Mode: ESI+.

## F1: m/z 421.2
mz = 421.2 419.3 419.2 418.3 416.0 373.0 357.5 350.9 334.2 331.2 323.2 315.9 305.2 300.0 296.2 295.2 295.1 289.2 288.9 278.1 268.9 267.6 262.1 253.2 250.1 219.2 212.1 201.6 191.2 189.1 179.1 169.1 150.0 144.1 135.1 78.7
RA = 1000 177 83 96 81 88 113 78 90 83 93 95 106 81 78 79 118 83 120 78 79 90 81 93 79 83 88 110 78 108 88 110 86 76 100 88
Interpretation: Best ion formula, uncertain: C18H39NaO7P+. A better scan would help confirm this. RT 5.9 min.

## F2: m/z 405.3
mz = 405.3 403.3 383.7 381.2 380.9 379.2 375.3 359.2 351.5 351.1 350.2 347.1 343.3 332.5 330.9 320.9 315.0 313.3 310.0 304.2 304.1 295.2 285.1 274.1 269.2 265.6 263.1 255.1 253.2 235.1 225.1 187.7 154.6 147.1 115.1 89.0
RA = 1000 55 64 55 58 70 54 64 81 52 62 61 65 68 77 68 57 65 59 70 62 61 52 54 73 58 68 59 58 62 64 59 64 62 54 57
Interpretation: Best ion formula, uncertain: C24H37O5+. A better scan would help confirm this. RT 6.2 min.

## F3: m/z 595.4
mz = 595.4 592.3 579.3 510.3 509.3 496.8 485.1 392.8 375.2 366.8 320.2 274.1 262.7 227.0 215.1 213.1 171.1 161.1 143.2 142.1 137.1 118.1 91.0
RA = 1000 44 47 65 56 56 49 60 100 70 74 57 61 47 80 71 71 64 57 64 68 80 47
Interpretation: Best ion formula, uncertain: C31H56NaO9+. Another ion of the same compound would help confirm this. RT 6.4 min.

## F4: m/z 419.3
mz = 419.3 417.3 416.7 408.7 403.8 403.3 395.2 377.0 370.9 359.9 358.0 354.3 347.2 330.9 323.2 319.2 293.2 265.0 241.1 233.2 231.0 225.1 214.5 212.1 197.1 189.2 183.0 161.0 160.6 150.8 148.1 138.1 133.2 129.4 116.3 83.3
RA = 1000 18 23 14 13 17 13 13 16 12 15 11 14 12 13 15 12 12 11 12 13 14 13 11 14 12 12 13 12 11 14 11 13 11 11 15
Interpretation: Ion formula C23H40NaO5+; adduct and structure open. Another ion of the same compound would help confirm this. RT 6.4 min.

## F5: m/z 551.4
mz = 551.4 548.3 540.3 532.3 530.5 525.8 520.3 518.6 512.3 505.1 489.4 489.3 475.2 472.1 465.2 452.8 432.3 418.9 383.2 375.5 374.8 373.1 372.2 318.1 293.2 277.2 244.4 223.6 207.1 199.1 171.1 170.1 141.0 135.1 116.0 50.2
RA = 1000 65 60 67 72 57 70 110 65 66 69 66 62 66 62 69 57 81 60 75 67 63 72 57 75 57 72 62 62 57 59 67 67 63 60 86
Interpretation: Best ion formula, uncertain: C29H52NaO8+. Another ion of the same compound would help confirm this. RT 6.4 min.

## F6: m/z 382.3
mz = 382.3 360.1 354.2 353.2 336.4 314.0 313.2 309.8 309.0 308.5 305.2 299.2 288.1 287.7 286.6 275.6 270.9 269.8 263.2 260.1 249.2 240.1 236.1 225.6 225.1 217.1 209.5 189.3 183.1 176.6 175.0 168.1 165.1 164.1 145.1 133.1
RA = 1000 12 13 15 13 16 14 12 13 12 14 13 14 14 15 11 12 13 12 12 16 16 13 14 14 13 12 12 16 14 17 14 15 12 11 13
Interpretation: Best ion formula, uncertain: C23H37NNaO2+. Another ion of the same compound would help confirm this. RT 6.9 min.

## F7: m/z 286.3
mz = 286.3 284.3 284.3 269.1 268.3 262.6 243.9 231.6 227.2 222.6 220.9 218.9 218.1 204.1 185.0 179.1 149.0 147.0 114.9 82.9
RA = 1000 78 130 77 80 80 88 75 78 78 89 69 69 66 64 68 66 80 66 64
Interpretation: Ion formula C18H40NO+; adduct and structure open. A better scan would help confirm this. RT 7.0 min.

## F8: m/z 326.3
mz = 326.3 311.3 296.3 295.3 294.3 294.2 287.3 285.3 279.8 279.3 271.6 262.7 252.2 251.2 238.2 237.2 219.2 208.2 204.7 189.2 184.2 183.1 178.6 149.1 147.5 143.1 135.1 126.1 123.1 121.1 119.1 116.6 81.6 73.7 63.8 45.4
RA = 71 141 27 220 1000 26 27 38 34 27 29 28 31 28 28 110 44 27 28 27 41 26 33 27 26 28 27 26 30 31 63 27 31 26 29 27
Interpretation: Best ion formula, uncertain: C20H40NO2+. A better scan would help confirm this. RT 7.1 min.

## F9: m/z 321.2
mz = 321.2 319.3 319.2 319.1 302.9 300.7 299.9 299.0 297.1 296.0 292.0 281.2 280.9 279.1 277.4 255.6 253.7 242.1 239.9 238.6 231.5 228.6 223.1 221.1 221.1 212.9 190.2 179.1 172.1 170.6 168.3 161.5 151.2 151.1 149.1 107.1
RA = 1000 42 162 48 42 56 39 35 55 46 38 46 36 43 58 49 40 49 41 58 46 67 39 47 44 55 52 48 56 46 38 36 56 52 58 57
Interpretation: Best ion formula, uncertain: C18H34NaO3+. Another ion of the same compound would help confirm this. RT 7.1 min.

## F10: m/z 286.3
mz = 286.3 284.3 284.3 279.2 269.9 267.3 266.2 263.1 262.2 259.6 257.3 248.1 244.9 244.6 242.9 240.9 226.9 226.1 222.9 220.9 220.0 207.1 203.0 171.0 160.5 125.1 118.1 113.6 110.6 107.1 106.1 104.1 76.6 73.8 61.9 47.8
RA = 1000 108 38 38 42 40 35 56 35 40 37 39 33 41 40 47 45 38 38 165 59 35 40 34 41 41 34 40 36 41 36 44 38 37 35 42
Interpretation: Best ion formula, uncertain: C18H40NO+. A better scan would help confirm this. RT 7.5 min.

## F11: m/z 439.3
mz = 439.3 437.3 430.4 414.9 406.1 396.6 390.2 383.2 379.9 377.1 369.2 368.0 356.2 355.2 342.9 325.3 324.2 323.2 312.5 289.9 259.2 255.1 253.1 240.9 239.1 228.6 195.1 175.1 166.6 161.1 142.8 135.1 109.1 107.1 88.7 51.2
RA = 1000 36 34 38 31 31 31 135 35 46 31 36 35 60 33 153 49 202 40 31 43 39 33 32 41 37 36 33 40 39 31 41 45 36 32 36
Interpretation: Best ion formula, uncertain: C26H44N2NaO2+. Another ion of the same compound would help confirm this. RT 7.5 min.

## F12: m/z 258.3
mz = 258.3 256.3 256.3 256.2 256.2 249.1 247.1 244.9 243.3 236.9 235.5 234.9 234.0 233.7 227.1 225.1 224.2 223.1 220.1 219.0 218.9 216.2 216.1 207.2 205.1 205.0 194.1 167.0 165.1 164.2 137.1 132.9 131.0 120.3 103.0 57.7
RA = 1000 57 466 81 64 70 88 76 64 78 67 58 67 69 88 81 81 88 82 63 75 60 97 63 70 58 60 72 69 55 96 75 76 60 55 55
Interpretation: Best ion formula, uncertain: C16H36NO+. A better scan would help confirm this. RT 7.9 min.

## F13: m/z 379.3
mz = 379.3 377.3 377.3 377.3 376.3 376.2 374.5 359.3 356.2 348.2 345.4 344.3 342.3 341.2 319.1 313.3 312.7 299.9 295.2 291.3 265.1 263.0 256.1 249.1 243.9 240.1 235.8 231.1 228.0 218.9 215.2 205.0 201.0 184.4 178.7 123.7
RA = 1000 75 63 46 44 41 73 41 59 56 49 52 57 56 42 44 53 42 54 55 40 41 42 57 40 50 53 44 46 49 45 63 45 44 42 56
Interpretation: Ion formula C21H40NaO4+; adduct and structure open. Another ion of the same compound would help confirm this. RT 8.2 min.

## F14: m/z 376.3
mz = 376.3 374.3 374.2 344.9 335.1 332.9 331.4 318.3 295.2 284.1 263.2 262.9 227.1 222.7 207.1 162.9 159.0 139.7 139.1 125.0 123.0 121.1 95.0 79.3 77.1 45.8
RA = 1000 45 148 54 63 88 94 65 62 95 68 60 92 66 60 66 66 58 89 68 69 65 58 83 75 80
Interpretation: Ion formula C24H42NO2+; adduct and structure open. A better scan would help confirm this. RT 8.3 min.

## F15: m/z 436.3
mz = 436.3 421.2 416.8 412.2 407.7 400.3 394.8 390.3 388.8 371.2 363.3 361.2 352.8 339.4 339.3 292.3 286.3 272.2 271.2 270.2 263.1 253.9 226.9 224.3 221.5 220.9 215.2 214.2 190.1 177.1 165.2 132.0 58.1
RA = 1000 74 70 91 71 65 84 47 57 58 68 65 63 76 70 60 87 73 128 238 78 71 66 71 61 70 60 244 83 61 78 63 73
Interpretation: Best ion formula, uncertain: C24H47NNaO4+. Another ion of the same compound would help confirm this. RT 8.7 min.

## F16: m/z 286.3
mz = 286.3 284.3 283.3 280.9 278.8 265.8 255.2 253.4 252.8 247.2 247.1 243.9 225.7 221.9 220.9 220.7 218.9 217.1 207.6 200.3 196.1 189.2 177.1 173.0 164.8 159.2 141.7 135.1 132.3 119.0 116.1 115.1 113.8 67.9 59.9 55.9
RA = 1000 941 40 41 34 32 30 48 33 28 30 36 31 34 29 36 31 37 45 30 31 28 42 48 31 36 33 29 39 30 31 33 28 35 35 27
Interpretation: Best ion formula, uncertain: C18H40NO+. A better scan would help confirm this. RT 9.0 min.

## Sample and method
Organism: Cyanobacteria
Acquired on: maXis
Preparation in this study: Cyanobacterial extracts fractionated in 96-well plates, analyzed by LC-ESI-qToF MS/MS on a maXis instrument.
Method: LC-ESI-qToF MS/MS, maXis
Title: Cyanobacteria
